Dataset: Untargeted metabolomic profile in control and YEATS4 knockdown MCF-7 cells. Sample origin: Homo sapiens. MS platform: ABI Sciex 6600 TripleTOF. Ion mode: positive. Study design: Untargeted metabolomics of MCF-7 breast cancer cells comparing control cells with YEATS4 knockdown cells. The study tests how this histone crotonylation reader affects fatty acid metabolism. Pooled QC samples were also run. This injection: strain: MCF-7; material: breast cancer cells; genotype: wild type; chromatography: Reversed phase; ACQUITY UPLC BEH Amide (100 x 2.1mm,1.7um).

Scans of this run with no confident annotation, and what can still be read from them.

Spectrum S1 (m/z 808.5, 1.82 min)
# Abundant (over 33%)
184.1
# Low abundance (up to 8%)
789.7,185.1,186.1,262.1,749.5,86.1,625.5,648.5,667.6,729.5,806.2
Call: Tentative composition C45H79NO9P+.

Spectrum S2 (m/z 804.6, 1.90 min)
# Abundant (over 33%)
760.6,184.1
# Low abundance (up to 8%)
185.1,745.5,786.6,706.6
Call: Tentative composition C45H91NO8P+. This scan alone may not settle the call. Confidence 0.64.

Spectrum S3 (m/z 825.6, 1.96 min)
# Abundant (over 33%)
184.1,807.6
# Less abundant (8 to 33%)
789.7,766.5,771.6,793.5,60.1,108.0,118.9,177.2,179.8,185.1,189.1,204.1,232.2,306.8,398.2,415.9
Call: Tentative composition C45H82N2O9P+.

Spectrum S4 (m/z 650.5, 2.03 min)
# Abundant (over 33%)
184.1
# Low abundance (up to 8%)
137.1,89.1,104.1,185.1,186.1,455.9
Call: Tentative composition C34H69NO8P+. This scan alone may not settle the call.

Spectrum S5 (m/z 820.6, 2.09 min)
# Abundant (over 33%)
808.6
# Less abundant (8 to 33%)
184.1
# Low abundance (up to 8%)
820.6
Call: Likely the lipid PC O-40:6 (C48H86NO7P, [M+H]+). This scan alone may not settle the call. Confidence 0.71.

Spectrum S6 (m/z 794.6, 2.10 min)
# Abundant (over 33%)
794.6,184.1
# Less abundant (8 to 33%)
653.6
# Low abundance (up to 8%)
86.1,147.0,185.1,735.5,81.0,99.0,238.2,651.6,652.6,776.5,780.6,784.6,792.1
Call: Tentative composition C46H85NO7P+.

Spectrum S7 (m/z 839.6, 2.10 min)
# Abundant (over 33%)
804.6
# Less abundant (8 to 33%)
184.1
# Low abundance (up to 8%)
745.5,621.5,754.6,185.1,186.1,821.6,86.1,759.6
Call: Tentative composition C47H88N2O8P+.

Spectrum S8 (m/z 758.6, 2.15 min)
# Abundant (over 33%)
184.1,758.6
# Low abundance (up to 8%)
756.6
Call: Tentative composition C43H85NO7P+. Another ion of the same compound would help confirm this.
